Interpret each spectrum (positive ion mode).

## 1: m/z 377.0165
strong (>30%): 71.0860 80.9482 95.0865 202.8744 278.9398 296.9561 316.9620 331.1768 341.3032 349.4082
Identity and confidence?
Likely inorganic or metal-containing ion. This scan alone may not settle the call. Estimated probability 0.78. The spectrum may be mixed. Retention time: 16.8 min. CE 32.

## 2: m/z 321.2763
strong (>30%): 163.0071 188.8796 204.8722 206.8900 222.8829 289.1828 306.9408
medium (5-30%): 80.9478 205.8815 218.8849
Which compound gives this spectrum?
Composition C19H38NaO2+; not identified further. Another ion of the same compound would help confirm this. Much of the strong signal is not assigned to this ion. The spectrum may be mixed. Retention time: 16.8 min. CE 32.

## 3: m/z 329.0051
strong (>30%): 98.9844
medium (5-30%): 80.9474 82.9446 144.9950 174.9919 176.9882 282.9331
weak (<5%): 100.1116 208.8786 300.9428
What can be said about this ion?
Likely inorganic or metal-containing ion. Estimated probability 0.80. Retention time: 16.8 min. CE 32.

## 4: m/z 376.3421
strong (>30%): 71.0858 [C5H11+] 95.0856 [C7H11+] 267.2685 [C18H35O+] 341.3042 [C21H41O3+]
medium (5-30%): 57.0702 [C4H9+] 85.1008 [C6H13+] 97.1011 [C7H13+] 202.8738 296.9521 330.1854
Annotation?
A weak lead: MG 18:0, C21H42O4, [M+NH4]+. Estimated probability 0.68. Retention time: 16.7 min. CE 32.

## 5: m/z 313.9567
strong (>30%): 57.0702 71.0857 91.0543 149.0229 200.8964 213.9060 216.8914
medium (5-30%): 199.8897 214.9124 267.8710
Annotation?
Small ions: 91.0543 C7H7+, 71.0857 C5H11+, 57.0702 C4H9+. No formula scored well. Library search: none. The spectrum may be mixed. Retention time: 16.8 min. CE 32.

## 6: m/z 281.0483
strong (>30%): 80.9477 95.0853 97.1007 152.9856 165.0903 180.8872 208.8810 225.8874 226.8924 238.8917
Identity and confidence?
Likely inorganic or metal-containing ion. This scan alone may not settle the call. Estimated probability 0.78. Retention time: 16.8 min. CE 32.

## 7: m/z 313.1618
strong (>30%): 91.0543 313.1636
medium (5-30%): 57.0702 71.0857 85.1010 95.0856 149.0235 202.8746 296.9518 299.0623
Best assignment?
Small ions: 95.0856 C7H11+, 91.0543 C7H7+, 85.1010 C6H13+, 71.0857 C5H11+, 57.0702 C4H9+. No formula scored well. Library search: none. The spectrum may be mixed. Retention time: 16.8 min. CE 32.

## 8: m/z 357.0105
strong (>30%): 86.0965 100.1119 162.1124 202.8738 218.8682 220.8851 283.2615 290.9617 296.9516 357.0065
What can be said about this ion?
Likely inorganic or metal-containing ion. Estimated probability 0.80. The spectrum may be mixed. Retention time: 16.8 min. CE 32.

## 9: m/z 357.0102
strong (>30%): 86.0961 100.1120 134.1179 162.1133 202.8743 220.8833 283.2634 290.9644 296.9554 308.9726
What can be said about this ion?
Likely inorganic or metal-containing ion. Estimated probability 0.80. Retention time: 16.8 min. CE 32.

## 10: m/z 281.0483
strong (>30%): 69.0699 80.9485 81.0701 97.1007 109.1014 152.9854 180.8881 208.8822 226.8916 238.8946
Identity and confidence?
Likely inorganic or metal-containing ion. Estimated probability 0.80. Retention time: 16.8 min. CE 32.

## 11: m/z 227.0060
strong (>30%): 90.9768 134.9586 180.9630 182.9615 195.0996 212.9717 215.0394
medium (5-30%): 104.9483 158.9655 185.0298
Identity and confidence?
Likely inorganic or metal-containing ion. Estimated probability 0.80. The spectrum may be mixed. Retention time: 16.8 min. CE 32.

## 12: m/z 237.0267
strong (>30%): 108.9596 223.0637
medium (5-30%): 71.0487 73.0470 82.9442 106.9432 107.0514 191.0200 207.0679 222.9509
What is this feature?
Likely siloxane background ion. Estimated probability 0.95. The spectrum may be mixed. Retention time: 16.8 min. CE 32.

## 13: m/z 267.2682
strong (>30%): 57.0701 [C4H9+] 71.0857 [C5H11+] 81.0699 [C6H9+] 85.1011 [C6H13+] 95.0857 [C7H11+] 104.9483 106.9640 109.1012 [C8H13+] 220.9568 238.9668
Identity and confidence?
Ion formula probably C18H35O+. Estimated probability 0.52. The spectrum may be mixed. Retention time: 16.7 min. CE 32.

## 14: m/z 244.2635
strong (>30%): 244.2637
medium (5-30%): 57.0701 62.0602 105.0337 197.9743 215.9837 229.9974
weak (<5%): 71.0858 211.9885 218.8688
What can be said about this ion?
Likely formula C15H33NO ([M+H]+, ion C15H34NO+). Retention time: 16.8 min. CE 32.

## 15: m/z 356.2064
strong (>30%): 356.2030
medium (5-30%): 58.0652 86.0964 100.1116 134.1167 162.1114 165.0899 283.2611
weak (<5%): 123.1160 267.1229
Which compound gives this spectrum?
Small ions: 100.1116 C6H14N+, 86.0964 C5H12N+, 58.0652 C3H8N+. No formula scored well. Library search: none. Retention time: 16.8 min. CE 32.

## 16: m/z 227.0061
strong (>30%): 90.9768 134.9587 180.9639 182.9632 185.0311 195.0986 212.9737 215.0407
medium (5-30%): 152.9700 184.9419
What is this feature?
Likely inorganic or metal-containing ion. Estimated probability 0.80. The spectrum may be mixed. Retention time: 16.7 min. CE 32.

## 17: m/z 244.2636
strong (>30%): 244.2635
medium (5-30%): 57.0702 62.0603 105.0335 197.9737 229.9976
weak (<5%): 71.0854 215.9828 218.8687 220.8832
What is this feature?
Likely formula C15H33NO ([M+H]+, ion C15H34NO+). Retention time: 16.8 min. CE 32.

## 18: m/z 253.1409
strong (>30%): 197.1175 [C11H17O3+] 253.1417 [precursor]
medium (5-30%): 57.0703 [C4H9+] 74.9372 87.0804 [C5H11O+] 98.9845 141.0546 [C7H9O3+] 175.0054 179.1066 [C11H15O2+] 210.8840
What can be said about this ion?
Ion formula probably C12H22NaO4+. Estimated probability 0.64. The spectrum may be mixed. Retention time: 16.8 min. CE 32.
Chance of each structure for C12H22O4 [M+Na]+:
Dodecanedioic acid, O=C(O)CCCCCCCCCCC(=O)O: 0.40
other: 0.60

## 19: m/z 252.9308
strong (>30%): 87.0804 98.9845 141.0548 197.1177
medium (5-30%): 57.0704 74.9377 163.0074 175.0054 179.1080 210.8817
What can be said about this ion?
No formula scored well. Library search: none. The spectrum may be mixed. Retention time: 16.8 min. CE 32.

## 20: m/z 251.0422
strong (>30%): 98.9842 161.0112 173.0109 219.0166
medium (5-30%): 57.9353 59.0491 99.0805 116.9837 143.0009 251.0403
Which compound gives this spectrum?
Likely metal adduct ion. Estimated probability 0.53. The spectrum may be mixed. Retention time: 16.8 min. CE 32.

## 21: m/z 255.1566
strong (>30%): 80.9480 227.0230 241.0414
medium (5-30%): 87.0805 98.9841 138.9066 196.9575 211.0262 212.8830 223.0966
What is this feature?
Small ions: 87.0805 C5H11O+. No formula scored well. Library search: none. Retention time: 16.7 min. CE 32.

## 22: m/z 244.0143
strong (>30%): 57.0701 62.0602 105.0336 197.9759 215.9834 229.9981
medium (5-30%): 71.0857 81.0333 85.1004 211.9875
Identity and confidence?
Precursor loses C2H4 to 215.9834. Small ions: 62.0602 C2H8NO+. No formula scored well. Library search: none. The spectrum may be mixed. Retention time: 16.8 min. CE 32.

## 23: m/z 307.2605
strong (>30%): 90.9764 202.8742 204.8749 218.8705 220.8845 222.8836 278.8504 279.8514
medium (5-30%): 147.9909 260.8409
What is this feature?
Composition C18H36NaO2+; not identified further. Another ion of the same compound would help confirm this. Much of the strong signal is not assigned to this ion. The spectrum may be mixed. Retention time: 16.8 min. CE 32.

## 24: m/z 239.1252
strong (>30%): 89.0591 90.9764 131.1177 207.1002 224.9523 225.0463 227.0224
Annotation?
Likely metal adduct ion. This scan alone may not settle the call. Estimated probability 0.90. The spectrum may be mixed. Retention time: 16.8 min. CE 32.

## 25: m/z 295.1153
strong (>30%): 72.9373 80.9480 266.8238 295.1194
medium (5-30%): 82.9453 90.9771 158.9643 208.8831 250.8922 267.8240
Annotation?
No formula scored well. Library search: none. The spectrum may be mixed. Retention time: 16.8 min. CE 32.

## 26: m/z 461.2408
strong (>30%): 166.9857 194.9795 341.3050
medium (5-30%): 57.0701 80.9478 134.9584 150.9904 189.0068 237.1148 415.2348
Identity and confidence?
Precursor loses CH2O2 to 415.2348. Small ions: 57.0701 C4H9+. No formula scored well. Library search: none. Retention time: 16.8 min. CE 32.

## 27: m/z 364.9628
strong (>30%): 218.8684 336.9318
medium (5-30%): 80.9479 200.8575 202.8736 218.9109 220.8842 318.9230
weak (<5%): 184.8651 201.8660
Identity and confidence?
Likely inorganic or metal-containing ion. Estimated probability 0.80. The spectrum may be mixed. Retention time: 16.8 min. CE 32.

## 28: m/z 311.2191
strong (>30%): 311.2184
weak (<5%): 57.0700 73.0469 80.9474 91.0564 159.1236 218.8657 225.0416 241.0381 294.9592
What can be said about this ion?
Likely magnesium adduct ion: MgC18H32ONa+. Estimated probability 0.97. Retention time: 16.8 min. CE 32.

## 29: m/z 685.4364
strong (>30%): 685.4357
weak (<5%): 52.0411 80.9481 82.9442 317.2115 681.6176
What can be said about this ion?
Composition C42H63NaO4P+; not identified further. Another ion of the same compound would help confirm this. Retention time: 16.8 min. CE 32.

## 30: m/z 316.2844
strong (>30%): 88.0758 [C4H10NO+] 106.0863 [C4H12NO2+]
medium (5-30%): 57.0702 [C4H9+] 70.0653 [C4H8N+] 71.0857 [C5H11+] 79.0740 85.1009 [C6H13+] 102.0908 [C5H12NO+] 134.0815 [C5H12NO3+] 298.3139
Identity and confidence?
Likely formula C18H37NO3 ([M+H]+, ion C18H38NO3+). Estimated probability 0.71. The spectrum may be mixed. Retention time: 16.8 min. CE 32.
Chance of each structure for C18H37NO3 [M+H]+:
N,N-bis(2-hydroxyethyl)tetradecanamide, CCCCCCCCCCCCCC(=O)N(CCO)CCO: 0.25
other: 0.75

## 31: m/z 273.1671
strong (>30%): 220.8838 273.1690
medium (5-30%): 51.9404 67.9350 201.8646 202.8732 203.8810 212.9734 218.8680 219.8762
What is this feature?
Likely inorganic or metal-containing ion. Estimated probability 0.80. The spectrum may be mixed. Retention time: 16.8 min. CE 32.

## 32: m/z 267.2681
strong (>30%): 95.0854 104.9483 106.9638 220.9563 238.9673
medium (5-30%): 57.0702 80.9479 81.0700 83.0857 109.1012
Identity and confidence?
Ion formula probably C18H35O+. Much of the strong signal is not assigned to this ion. The spectrum may be mixed. Retention time: 16.8 min. CE 32.

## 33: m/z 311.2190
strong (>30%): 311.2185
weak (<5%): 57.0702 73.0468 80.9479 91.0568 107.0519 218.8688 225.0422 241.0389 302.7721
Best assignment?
Likely siloxane background ion. Estimated probability 0.95. Retention time: 16.7 min. CE 32.

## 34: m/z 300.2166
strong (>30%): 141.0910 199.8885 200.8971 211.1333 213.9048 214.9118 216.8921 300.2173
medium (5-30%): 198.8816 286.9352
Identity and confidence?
Ion formula probably C16H30NO4+. The call may need more than this one scan. Much of the strong signal is not assigned to this ion. The spectrum may be mixed. Retention time: 16.8 min. CE 32.

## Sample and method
Organism: Homo sapiens
MS platform: Thermo Q Exactive HF-X Orbitrap
Study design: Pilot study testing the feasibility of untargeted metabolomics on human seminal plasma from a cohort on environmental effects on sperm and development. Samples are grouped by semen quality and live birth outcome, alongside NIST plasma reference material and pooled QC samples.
Birth outcome: Live birth
Material: seminal plasma
Clinical group: normal semen quality
Sample: seminal quality: NSQ
Dataset: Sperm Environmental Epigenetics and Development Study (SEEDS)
